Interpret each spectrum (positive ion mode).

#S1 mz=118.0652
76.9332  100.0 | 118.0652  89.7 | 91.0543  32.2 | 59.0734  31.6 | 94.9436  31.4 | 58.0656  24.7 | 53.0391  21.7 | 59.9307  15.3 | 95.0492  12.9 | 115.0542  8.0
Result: Composition C8H8N+; not identified further. RT 364 s.

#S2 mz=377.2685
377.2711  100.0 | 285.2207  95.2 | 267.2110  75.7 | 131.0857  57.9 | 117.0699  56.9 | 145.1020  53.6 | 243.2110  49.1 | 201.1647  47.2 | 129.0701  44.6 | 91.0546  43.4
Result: Tentative formulas, best first: C23H37O4+ (67% of fragment height). If C23H37O4+: fragment formulas: 285.2207 C20H29O+, 267.2110 C20H27+, 243.2110 C18H27+, 201.1647 C15H21+, 145.1020 C11H13+, 131.0857 C10H11+, 129.0701 C10H9+, 117.0699 C9H9+, 91.0546 C7H7+. RT 360 s.

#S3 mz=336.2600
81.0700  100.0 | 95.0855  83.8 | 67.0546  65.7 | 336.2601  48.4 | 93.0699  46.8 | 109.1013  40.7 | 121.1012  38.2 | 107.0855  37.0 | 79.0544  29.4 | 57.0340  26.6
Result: By mass alone: 121.1012 C9H13+, 109.1013 C8H13+, 107.0855 C8H11+, 95.0855 C7H11+, 93.0699 C7H9+, 81.0700 C6H9+, 79.0544 C6H7+, 67.0546 C5H7+, 57.0340 C3H5O+. RT 350 s.

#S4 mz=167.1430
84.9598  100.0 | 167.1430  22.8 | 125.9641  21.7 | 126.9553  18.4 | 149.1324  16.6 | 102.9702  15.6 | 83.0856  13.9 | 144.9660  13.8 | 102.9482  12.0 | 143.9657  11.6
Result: Composition C11H19O+; not identified further. Some main peaks are unassigned, so the spectrum may be mixed. RT 343 s.

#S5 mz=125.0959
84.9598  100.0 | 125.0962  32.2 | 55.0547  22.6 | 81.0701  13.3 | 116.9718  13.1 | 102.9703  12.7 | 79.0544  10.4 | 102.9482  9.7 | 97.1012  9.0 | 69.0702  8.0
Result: Composition C8H13O+; not identified further. Some main peaks are unassigned, so the spectrum may be mixed. RT 340 s.

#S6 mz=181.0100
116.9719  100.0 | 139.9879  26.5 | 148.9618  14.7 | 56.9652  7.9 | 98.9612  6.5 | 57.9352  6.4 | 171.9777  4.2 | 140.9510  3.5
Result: Likely inorganic or metal-containing ion. Confidence 0.80. RT 342 s.

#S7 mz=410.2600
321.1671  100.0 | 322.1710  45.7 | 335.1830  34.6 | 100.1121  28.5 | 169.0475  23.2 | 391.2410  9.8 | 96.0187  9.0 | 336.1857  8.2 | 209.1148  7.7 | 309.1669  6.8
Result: By mass alone: 100.1121 C6H14N+, 96.0187 C3H2N3O+. RT 357 s.

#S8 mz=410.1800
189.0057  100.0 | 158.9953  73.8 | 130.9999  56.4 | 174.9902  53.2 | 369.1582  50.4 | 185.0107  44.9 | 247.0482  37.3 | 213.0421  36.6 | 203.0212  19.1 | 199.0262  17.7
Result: Unassigned. RT 343 s.

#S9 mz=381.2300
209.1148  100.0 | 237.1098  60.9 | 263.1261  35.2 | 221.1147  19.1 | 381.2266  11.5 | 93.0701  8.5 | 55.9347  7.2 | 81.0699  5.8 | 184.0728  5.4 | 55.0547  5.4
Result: By mass alone: 93.0701 C7H9+, 81.0699 C6H9+, 55.0547 C4H7+. RT 366 s.

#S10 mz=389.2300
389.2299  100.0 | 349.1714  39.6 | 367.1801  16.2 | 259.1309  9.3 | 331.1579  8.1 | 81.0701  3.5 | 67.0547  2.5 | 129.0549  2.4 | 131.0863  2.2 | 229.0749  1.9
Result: Composition C21H34NaO5+; not identified further. A better scan would help confirm this. RT 350 s.

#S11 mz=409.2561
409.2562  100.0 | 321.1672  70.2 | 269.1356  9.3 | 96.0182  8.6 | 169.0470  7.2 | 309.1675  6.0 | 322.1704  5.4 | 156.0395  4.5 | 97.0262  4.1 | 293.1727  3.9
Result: Best ion formula, uncertain: C21H38NaO6+. A better scan would help confirm this. Confidence 0.79. RT 362 s.
Annotated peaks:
409.2562 C21H38NaO6+ (precursor)
321.1672 C16H26NaO5+ (C5H12O lost)
309.1675 C15H26NaO5+
293.1727 C15H26NaO4+
269.1356 C12H22NaO5+
169.0470 C6H10NaO4+
97.0262 C3H6NaO2+

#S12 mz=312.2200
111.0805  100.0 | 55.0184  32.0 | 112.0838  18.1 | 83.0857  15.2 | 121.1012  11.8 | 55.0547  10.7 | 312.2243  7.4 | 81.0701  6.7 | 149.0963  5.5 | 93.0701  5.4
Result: By mass alone: 121.1012 C9H13+, 111.0805 C7H11O+, 93.0701 C7H9+, 83.0857 C6H11+, 81.0701 C6H9+, 55.0547 C4H7+, 55.0184 C3H3O+. RT 346 s.

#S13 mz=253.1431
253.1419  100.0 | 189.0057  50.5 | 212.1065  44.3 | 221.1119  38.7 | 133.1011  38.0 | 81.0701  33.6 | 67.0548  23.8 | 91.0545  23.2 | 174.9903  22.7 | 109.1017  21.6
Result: By mass alone: 133.1011 C10H13+, 109.1017 C8H13+, 91.0545 C7H7+, 81.0701 C6H9+. Often a marker: 91.0545 (benzyl or tropylium); isomers are possible. RT 340 s.

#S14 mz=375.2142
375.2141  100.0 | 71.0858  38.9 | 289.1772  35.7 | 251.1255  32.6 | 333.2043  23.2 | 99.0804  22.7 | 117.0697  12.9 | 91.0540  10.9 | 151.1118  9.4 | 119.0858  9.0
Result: Tentative formulas, best first: C20H32NaO5+ (96% of fragment height). Precursor loses C2H2O to 333.2043. By mass alone: 151.1118 C10H15O+, 119.0858 C9H11+, 117.0697 C9H9+, 99.0804 C6H11O+, 91.0540 C7H7+, 71.0858 C5H11+. Often a marker: 91.0540 (benzyl or tropylium); isomers are possible. RT 366 s.

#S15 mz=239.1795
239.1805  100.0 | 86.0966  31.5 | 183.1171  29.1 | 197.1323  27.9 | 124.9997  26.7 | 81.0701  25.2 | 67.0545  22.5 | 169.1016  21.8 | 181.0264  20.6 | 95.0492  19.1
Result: Precursor loses C3H6 to 197.1323, C4H8 to 183.1171. By mass alone: 169.1016 C13H13+, 81.0701 C6H9+, 67.0545 C5H7+. RT 368 s.

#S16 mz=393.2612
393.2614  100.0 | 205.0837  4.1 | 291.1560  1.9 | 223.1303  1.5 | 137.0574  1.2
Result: Best ion formula, uncertain: C21H38NaO5+. Confidence 0.72. RT 356 s.
Annotated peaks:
393.2614 C21H38NaO5+ (precursor)
291.1560 C15H24NaO4+
223.1303 C11H20NaO3+
205.0837 C10H14NaO3+
137.0574 C6H10NaO2+

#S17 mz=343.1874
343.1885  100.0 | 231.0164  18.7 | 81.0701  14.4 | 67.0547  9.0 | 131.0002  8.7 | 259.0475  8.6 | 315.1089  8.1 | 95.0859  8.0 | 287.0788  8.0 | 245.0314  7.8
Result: Composition C19H28NaO4+; not identified further. This ion alone may not settle the call. RT 362 s.

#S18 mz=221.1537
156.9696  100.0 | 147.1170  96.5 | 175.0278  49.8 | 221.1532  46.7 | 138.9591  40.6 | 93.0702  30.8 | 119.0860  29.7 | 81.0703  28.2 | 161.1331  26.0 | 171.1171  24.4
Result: Composition C14H21O2+; not identified further. Confidence 1.00. RT 352 s.
Annotated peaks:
221.1532 C14H21O2+ (precursor)
171.1171 C13H15+ (CH6O2 lost)
161.1331 C12H17+ (C2H4O2 lost)
147.1170 C11H15+ (C3H6O2 lost)
119.0860 C9H11+
93.0702 C7H9+
81.0703 C6H9+

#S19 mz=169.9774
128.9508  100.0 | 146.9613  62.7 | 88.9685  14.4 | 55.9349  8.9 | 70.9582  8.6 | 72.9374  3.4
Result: Likely inorganic or metal-containing ion. Confidence 0.80. RT 346 s.

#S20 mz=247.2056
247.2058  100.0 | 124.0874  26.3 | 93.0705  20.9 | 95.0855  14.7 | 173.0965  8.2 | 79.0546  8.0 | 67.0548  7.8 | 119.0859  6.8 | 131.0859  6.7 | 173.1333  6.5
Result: Composition C17H27O+; not identified further. A better scan would help confirm this. Confidence 0.98. RT 352 s.
Annotated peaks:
247.2058 C17H27O+ (precursor)
173.1333 C13H17+ (C4H10O lost)
131.0859 C10H11+
119.0859 C9H11+
95.0855 C7H11+
93.0705 C7H9+
79.0546 C6H7+
67.0548 C5H7+

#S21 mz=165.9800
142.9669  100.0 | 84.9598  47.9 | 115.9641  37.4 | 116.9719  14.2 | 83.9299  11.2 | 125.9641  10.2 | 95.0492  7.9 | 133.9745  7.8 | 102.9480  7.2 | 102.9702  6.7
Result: Likely inorganic or metal-containing ion. Confidence 0.80. RT 341 s.

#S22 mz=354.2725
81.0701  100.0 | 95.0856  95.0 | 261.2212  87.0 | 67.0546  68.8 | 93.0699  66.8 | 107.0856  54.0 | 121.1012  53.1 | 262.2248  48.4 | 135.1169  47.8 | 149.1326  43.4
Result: A weak lead: MG 18:3, C21H36O4, [M+H]+. What was isolated is the M+1 isotope of that ion. Confidence 0.50. RT 357 s.

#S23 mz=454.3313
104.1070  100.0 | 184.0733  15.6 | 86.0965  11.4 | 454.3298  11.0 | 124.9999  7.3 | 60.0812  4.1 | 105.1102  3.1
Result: Probably LPC O-14:0, C22H48NO6P, as [M+H]+. Confidence 0.81. RT 345 s.
Annotated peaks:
454.3298 C22H49NO6P+ (precursor)
184.0733 C5H15NO4P+
124.9999 C2H6O4P+
104.1070 C5H14NO+
86.0965 C5H12N+
60.0812 C3H10N+

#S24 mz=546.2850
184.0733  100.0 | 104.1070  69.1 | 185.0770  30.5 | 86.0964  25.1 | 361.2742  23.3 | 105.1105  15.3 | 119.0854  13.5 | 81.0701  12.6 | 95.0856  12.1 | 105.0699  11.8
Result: A weak lead: LPS 20:4, C26H44NO9P, [M+H]+. A better scan would help confirm this. Confidence 0.54. RT 362 s.
Annotated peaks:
361.2742 C23H37O3+
184.0733 C5H15NO4P+
119.0854 C9H11+
105.0699 C8H9+
104.1070 C5H14NO+
95.0856 C7H11+
86.0964 C5H12N+
81.0701 C6H9+

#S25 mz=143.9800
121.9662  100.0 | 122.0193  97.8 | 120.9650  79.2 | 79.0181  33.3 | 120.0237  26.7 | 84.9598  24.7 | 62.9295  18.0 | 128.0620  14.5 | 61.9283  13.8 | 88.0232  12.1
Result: Likely inorganic or metal-containing ion. Confidence 0.80. RT 357 s.

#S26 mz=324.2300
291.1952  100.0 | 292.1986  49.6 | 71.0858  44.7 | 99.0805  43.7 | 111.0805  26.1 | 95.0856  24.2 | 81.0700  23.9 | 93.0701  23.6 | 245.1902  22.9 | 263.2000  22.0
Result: By mass alone: 111.0805 C7H11O+, 99.0805 C6H11O+, 95.0856 C7H11+, 93.0701 C7H9+, 81.0700 C6H9+, 71.0858 C5H11+. RT 359 s.

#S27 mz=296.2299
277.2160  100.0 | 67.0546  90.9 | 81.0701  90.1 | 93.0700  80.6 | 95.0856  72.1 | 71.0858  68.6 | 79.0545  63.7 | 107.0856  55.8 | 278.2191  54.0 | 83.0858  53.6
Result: A weak lead: FA 18:3;O, C18H30O3, [M+H]+. What was isolated is the M+1 isotope of that ion. Confidence 0.52. RT 351 s.

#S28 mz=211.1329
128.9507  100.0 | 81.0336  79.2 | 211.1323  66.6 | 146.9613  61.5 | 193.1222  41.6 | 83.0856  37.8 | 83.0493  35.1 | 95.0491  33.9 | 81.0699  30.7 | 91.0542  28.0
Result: Ion C12H19O3+, likely [M+H]+ of C12H18O3; structure open. Confidence 0.93. RT 355 s.
Annotated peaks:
211.1323 C12H19O3+ (precursor)
193.1222 C12H17O2+ (H2O lost)
95.0491 C6H7O+
91.0542 C7H7+
83.0856 C6H11+
83.0493 C5H7O+
81.0699 C6H9+
81.0336 C5H5O+
Candidates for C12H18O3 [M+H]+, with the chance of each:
2-furan-octanoic acid, O=C(O)CCCCCCCc1ccco1 (0.44)
other (0.56)

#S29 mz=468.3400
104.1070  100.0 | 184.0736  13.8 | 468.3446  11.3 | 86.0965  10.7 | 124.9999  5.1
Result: By mass alone: 104.1070 C5H14NO+, 86.0965 C5H12N+. Often a marker: 104.1070 (choline); isomers are possible. RT 363 s.

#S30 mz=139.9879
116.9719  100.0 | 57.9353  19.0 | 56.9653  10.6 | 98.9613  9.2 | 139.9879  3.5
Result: Likely inorganic or metal-containing ion. Confidence 0.80. RT 367 s.

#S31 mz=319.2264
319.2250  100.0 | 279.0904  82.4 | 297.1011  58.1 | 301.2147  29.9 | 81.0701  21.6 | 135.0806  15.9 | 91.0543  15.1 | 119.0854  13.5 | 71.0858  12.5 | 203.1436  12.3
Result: Composition C20H31O3+; not identified further. RT 349 s.

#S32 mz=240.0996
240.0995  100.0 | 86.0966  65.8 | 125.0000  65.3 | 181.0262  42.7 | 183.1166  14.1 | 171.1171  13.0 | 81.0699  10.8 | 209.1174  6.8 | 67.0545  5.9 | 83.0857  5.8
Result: Composition C8H19NO5P+; not identified further. A better scan would help confirm this. Confidence 0.98. RT 367 s.
Annotated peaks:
240.0995 C8H19NO5P+ (precursor)
181.0262 C5H10O5P+ (C3H9N lost)
125.0000 C2H6O4P+
86.0966 C5H12N+
83.0857 C6H11+
81.0699 C6H9+
67.0545 C5H7+
Candidates, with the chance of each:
Glycero-3-phosphocholine, C[N+](C)(C)CCOP(=O)([O-])OCC(O)CO as [M+H-H2O]+ (0.30)
C[N+](C)(C)CCOP(=O)(O)OCCC=O as [M]+ (0.19)
C[N+](C)(C)CCOP(=O)([O-])OCC1CO1 as [M+H]+ (0.06)
2-oxopropyl 2-(trimethylazaniumyl)ethyl phosphate, CC(=O)COP(=O)([O-])OCC[N+](C)(C)C as [M]+ (0.05)
other (0.40)

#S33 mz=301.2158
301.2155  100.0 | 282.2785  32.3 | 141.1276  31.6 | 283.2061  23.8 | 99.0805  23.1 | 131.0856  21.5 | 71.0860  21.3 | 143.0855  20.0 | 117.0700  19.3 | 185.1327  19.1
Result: Composition C20H29O2+; not identified further. Confidence 0.99. RT 347 s.
Annotated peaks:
301.2155 C20H29O2+ (precursor)
283.2061 C20H27O+ (H2O lost)
185.1327 C14H17+
143.0855 C11H11+
141.1276 C9H17O+
131.0856 C10H11+
117.0700 C9H9+
99.0805 C6H11O+
71.0860 C5H11+

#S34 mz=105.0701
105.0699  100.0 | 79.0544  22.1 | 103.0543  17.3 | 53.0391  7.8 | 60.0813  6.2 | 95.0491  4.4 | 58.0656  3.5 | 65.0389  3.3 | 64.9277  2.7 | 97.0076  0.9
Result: Composition C8H9+; not identified further. RT 363 s.

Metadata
Species: Mus musculus
MS platform: Q Exactive
Sample metadata: extract: methanol-water (1:1); method: C18 reverse phase, positive ESI, Q Exactive; sex: female
Title: ABX 3D Mouse Plates 17-21
